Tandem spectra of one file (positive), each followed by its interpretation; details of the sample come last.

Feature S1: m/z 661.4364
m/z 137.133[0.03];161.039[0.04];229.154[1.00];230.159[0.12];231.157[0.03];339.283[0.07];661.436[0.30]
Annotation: Best ion formula, uncertain: C36H61N4O5S+. This scan alone may not settle the call. Estimated probability 0.71. Retention 8.0 min.
Peak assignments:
  229.154 C11H21N2O3+
  339.283 C20H39N2S+
  661.436 precursor

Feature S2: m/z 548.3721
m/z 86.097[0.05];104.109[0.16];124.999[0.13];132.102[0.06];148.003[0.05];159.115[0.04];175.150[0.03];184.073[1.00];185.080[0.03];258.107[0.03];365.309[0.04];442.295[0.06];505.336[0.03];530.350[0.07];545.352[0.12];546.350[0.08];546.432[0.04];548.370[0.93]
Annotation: Tentatively the lipid LPC 20:2 (C28H54NO7P, [M+H]+). Estimated probability 0.61. Retention 8.0 min.
Peak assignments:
  86.097 C5H12N+
  124.999 C2H6O4P+
  132.102 C6H14NO2+
  159.115 C12H15+
  184.073 C5H15NO4P+
  442.295 C20H45NO7P+
  548.370 precursor

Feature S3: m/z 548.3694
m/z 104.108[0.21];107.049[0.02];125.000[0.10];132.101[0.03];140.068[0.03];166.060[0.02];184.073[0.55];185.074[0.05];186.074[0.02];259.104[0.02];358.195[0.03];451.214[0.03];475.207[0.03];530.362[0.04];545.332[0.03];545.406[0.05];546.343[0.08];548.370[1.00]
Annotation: Tentatively the lipid LPC 20:2 (C28H54NO7P, [M+H]+). Estimated probability 0.58. Retention 8.1 min.
Peak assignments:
  104.108 C5H14NO+
  107.049 C7H7O+
  125.000 C2H6O4P+
  132.101 C6H14NO2+
  184.073 C5H15NO4P+
  186.074 C8H12NO4+
  358.195 C14H33NO7P+
  530.362 C28H53NO6P+
  548.370 precursor

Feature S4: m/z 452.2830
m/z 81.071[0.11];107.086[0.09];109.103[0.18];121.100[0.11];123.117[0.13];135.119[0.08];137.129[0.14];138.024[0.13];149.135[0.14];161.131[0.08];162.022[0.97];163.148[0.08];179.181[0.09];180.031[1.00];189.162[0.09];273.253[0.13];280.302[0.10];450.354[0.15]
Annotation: Tentatively CC(=O)NC(CS(=O)CC=C(C)CCC=C(C)CCC=C(C)CCC=C(C)C)C(=O)O (C25H41NO4S, [M+H]+). Estimated probability 0.53. Retention 8.1 min.
Possible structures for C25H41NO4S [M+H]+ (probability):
  53% CC(=O)NC(CS(=O)CC=C(C)CCC=C(C)CCC=C(C)CCC=C(C)C)C(=O)O
  47% other
Peak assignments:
  81.071 C6H9+
  107.086 C8H11+
  121.100 C9H13+
  123.117 C9H15+
  161.131 C12H17+
  162.022 C5H8NO3S+
  163.148 C12H19+
  180.031 C5H10NO4S+
  189.162 C14H21+
  280.302 C19H38N+

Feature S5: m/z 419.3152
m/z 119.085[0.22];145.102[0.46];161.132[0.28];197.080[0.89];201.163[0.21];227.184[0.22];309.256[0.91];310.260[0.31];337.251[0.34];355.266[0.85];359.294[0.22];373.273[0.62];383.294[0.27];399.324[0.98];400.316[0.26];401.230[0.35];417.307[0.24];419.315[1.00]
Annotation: Best ion formula, uncertain: C26H43O4+. Likely class: Steroids and steroid derivatives. Estimated probability 0.65. Retention 8.1 min.
Peak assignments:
  119.085 C9H11+
  145.102 C11H13+
  161.132 C12H17+
  197.080 C10H13O4+
  201.163 C15H21+
  309.256 C23H33+
  337.251 C24H33O+
  355.266 C24H35O2+
  359.294 C24H39O2+
  373.273 C24H37O3+
  383.294 C26H39O2+
  419.315 precursor

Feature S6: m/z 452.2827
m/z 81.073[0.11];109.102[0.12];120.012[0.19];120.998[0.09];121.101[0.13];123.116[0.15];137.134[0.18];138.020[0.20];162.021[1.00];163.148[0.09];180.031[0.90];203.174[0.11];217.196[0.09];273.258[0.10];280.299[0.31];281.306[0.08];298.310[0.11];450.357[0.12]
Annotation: Tentatively CC(=O)NC(CS(=O)CC=C(C)CCC=C(C)CCC=C(C)CCC=C(C)C)C(=O)O (C25H41NO4S, [M+H]+). Estimated probability 0.53. Retention 8.1 min.
Possible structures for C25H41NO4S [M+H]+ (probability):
  53% CC(=O)NC(CS(=O)CC=C(C)CCC=C(C)CCC=C(C)CCC=C(C)C)C(=O)O
  47% other
Peak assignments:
  109.102 C8H13+
  120.012 C3H6NO2S+
  121.101 C9H13+
  123.116 C9H15+
  138.020 C3H8NO3S+
  162.021 C5H8NO3S+
  163.148 C12H19+
  180.031 C5H10NO4S+
  280.299 C19H38N+

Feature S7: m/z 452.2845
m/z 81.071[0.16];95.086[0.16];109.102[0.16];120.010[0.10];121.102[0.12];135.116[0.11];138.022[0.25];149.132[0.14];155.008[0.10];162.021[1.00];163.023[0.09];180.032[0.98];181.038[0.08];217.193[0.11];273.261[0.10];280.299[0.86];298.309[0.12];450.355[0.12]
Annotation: Tentatively CC(=O)NC(CS(=O)CC=C(C)CCC=C(C)CCC=C(C)CCC=C(C)C)C(=O)O (C25H41NO4S, [M+H]+). Estimated probability 0.52. Retention 8.1 min.
Possible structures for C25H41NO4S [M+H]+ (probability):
  52% CC(=O)NC(CS(=O)CC=C(C)CCC=C(C)CCC=C(C)CCC=C(C)C)C(=O)O
  48% other
Peak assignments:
  81.071 C6H9+
  95.086 C7H11+
  109.102 C8H13+
  120.010 C3H6NO2S+
  121.102 C9H13+
  135.116 C10H15+
  138.022 C3H8NO3S+
  149.132 C11H17+
  162.021 C5H8NO3S+
  180.032 C5H10NO4S+
  217.193 C16H25+
  273.261 C17H37S+
  280.299 C19H38N+

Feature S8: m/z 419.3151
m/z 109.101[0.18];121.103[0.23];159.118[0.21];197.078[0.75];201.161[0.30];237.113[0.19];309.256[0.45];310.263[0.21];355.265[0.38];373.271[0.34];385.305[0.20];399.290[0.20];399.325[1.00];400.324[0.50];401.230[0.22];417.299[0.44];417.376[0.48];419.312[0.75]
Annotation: Best ion formula, uncertain: C26H43O4+. Retention 8.1 min.

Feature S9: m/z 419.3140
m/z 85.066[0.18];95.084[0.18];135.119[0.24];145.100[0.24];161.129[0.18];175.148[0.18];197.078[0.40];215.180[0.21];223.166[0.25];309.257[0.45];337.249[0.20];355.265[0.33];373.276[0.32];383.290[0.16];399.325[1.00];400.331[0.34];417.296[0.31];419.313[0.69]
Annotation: Best ion formula, uncertain: C26H43O4+. Retention 8.1 min.

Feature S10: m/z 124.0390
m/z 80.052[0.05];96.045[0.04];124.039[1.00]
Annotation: Best ion formula, uncertain: C6H6NO2+. This scan alone may not settle the call. Retention 8.1 min.

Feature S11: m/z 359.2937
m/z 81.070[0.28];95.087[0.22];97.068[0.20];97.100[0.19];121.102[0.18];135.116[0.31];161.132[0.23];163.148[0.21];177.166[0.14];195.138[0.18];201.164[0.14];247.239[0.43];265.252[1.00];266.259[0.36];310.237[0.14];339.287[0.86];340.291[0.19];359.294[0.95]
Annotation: Best ion formula, uncertain: C24H39O2+. Estimated probability 0.82. Retention 8.2 min.
Possible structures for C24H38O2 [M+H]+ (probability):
  10% phenyl (Z)-octadec-9-enoate, CCCCCCCCC=CCCCCCCCC(=O)Oc1ccccc1
  6% phenyl (E)-octadec-11-enoate, CCCCCCC=CCCCCCCCCCC(=O)Oc1ccccc1
  84% other
Peak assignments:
  81.070 C6H9+
  95.087 C7H11+
  97.100 C7H13+
  121.102 C9H13+
  135.116 C10H15+
  161.132 C12H17+
  163.148 C12H19+
  195.138 C12H19O2+
  201.164 C15H21+
  247.239 C18H31+
  265.252 C18H33O+
  359.294 precursor

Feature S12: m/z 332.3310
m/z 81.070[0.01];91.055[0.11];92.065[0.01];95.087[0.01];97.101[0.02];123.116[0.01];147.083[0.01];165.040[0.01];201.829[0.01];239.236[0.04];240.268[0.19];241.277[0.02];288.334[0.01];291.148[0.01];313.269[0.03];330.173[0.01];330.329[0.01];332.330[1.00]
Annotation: Likely Benzyl-dimethyl-tetradecylammonium, CCCCCCCCCCCCCC[N+](C)(C)Cc1ccccc1 or a close isomer (C23H42N, [M]+). Likely class: Benzene and substituted derivatives. Estimated probability 0.89. Retention 8.2 min.
Possible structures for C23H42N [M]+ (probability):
  89% Benzyl-dimethyl-tetradecylammonium, CCCCCCCCCCCCCC[N+](C)(C)Cc1ccccc1
  11% other
Peak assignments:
  81.070 C6H9+
  91.055 C7H7+
  97.101 C7H13+
  123.116 C9H15+
  240.268 C16H34N+
  332.330 precursor

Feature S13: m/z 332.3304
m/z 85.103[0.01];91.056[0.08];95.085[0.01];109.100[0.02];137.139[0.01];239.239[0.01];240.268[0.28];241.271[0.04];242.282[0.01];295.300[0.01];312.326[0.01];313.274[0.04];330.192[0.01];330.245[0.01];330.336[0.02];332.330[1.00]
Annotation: Likely Benzyl-dimethyl-tetradecylammonium, CCCCCCCCCCCCCC[N+](C)(C)Cc1ccccc1 or a close isomer (C23H42N, [M]+). Likely class: Benzene and substituted derivatives. Estimated probability 0.89. Retention 8.2 min.
Possible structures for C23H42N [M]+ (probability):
  89% Benzyl-dimethyl-tetradecylammonium, CCCCCCCCCCCCCC[N+](C)(C)Cc1ccccc1
  11% other
Peak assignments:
  91.056 C7H7+
  109.100 C8H13+
  240.268 C16H34N+
  242.282 C16H36N+
  332.330 precursor

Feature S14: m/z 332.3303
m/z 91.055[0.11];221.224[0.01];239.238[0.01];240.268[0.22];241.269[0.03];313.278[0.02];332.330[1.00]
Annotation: [M]+ of C23H42N; a weak lead is Benzyl-dimethyl-tetradecylammonium, CCCCCCCCCCCCCC[N+](C)(C)Cc1ccccc1 or something close to it. Likely class: Benzene and substituted derivatives. This scan alone may not settle the call. Estimated probability 0.54. Retention 8.2 min.
Possible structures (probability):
  54% Benzyl-dimethyl-tetradecylammonium, CCCCCCCCCCCCCC[N+](C)(C)Cc1ccccc1 as [M]+
  5% N-benzylhexadecan-1-amine, CCCCCCCCCCCCCCCCNCc1ccccc1 as [M+H]+
  4% N-benzyl-14-methylpentadecan-1-amine, CC(C)CCCCCCCCCCCCCNCc1ccccc1 as [M+H]+
  37% other
Peak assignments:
  91.055 C7H7+
  240.268 C16H34N+
  332.330 precursor

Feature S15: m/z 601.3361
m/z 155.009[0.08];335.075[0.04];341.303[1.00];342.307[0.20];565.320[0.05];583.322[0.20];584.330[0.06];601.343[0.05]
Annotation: Likely the lipid LPI 18:0 (C27H53O12P, [M+H]+). Estimated probability 0.77. Retention 8.2 min.
Peak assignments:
  155.009 C3H8O5P+
  341.303 C21H41O3+
  583.322 C27H52O11P+

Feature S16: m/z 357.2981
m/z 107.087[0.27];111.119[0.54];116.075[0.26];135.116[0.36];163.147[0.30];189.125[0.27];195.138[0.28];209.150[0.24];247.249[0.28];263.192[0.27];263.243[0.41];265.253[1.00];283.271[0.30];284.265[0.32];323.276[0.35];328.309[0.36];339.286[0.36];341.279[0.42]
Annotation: Best ion formula, uncertain: C21H41O4+. Some main peaks are unassigned, so the spectrum may be mixed. Retention 8.2 min.

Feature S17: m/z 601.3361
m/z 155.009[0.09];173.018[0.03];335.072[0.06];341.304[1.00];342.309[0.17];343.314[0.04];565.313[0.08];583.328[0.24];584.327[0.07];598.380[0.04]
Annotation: Likely the lipid LPI 18:0 (C27H53O12P, [M+H]+). Estimated probability 0.77. Retention 8.2 min.
Peak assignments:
  155.009 C3H8O5P+
  335.072 C9H20O11P+
  341.304 C21H41O3+
  565.313 C27H50O10P+
  583.328 C27H52O11P+

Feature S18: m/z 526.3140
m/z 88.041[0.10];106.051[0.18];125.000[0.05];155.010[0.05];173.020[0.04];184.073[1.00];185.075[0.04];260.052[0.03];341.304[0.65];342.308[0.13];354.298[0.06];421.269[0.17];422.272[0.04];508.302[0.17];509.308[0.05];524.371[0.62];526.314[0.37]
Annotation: Tentatively the lipid LPS 18:0 (C24H48NO9P, [M+H]+). Estimated probability 0.56. Retention 8.2 min.
Peak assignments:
  88.041 C3H6NO2+
  106.051 C3H8NO3+
  125.000 C2H6O4P+
  155.010 C3H8O5P+
  184.073 C5H15NO4P+
  341.304 C21H41O3+
  354.298 C21H40NO3+
  421.269 C21H42O6P+
  508.302 C24H47NO8P+
  526.314 precursor

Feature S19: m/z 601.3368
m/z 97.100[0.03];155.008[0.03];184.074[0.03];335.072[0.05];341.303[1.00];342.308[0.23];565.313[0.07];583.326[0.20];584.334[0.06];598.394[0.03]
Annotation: Likely the lipid LPI 18:0 (C27H53O12P, [M+H]+). Estimated probability 0.77. Retention 8.3 min.
Peak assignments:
  335.072 C9H20O11P+
  341.303 C21H41O3+
  565.313 C27H50O10P+
  583.326 C27H52O11P+

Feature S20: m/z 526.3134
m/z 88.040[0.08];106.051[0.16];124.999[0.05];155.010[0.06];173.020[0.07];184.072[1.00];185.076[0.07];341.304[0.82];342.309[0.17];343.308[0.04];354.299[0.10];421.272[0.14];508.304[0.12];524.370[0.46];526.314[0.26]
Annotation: Tentatively the lipid LPS 18:0 (C24H48NO9P, [M+H]+). Estimated probability 0.57. Retention 8.3 min.
Peak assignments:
  88.040 C3H6NO2+
  106.051 C3H8NO3+
  124.999 C2H6O4P+
  155.010 C3H8O5P+
  173.020 C3H10O6P+
  184.072 C5H15NO4P+
  341.304 C21H41O3+
  354.299 C21H40NO3+
  421.272 C21H42O6P+
  508.304 C24H47NO8P+
  526.314 precursor

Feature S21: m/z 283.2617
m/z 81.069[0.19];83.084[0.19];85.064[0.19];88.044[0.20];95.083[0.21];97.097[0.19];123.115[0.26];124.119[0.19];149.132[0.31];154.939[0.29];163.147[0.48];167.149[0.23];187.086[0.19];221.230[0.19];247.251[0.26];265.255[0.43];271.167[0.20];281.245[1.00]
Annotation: The ion is C18H35O2+. Some main peaks are unassigned, so the spectrum may be mixed. Retention 8.3 min.

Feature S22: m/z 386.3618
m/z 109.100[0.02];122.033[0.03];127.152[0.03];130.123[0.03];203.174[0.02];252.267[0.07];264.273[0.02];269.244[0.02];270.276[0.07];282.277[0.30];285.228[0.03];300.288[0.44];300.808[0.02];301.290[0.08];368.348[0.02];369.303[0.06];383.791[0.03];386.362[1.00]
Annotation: Tentatively the lipid Cer 23:0;O2 (C23H47NO3, [M+H]+). Estimated probability 0.58. Retention 8.3 min.
Peak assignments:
  109.100 C8H13+
  130.123 C7H16NO+
  252.267 C17H34N+
  269.244 C17H33O2+
  270.276 C17H36NO+
  282.277 C18H36NO+
  300.288 C18H38NO2+
  368.348 C23H46NO2+
  386.362 precursor

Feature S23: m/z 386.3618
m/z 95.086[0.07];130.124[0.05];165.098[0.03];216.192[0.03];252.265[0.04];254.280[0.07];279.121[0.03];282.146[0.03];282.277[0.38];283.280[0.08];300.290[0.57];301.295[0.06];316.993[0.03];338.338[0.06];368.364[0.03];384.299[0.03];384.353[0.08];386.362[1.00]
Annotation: Best ion formula, uncertain: C23H48NO3+. Estimated probability 0.60. Retention 8.3 min.
Peak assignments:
  95.086 C7H11+
  130.124 C7H16NO+
  282.277 C18H36NO+
  300.290 C18H38NO2+
  338.338 C22H44NO+
  386.362 precursor

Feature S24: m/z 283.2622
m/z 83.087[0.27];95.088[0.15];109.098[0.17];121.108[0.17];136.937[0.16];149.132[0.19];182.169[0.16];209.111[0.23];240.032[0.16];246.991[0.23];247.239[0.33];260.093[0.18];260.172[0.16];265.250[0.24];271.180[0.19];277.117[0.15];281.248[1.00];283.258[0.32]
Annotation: Best ion formula, uncertain: C18H35O2+. Some main peaks are unassigned, so the spectrum may be mixed. Retention 8.3 min.

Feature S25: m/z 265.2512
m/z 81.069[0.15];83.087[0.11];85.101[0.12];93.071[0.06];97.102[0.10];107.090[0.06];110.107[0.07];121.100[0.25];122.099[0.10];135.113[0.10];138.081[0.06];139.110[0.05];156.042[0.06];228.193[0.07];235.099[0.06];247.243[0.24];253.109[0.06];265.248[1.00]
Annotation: Candidate ion formulas, none certain: C18H33O+ 0.86. Assuming C18H33O+: main product ions: 247.243 C18H31+, 139.110 C9H15O+, 121.100 C9H13+, 97.102 C7H13+, 93.071 C7H9+, 85.101 C6H13+, 81.069 C6H9+. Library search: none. Retention 8.3 min.

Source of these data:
Organism: Mus musculus
Instrument: maXis
Preparation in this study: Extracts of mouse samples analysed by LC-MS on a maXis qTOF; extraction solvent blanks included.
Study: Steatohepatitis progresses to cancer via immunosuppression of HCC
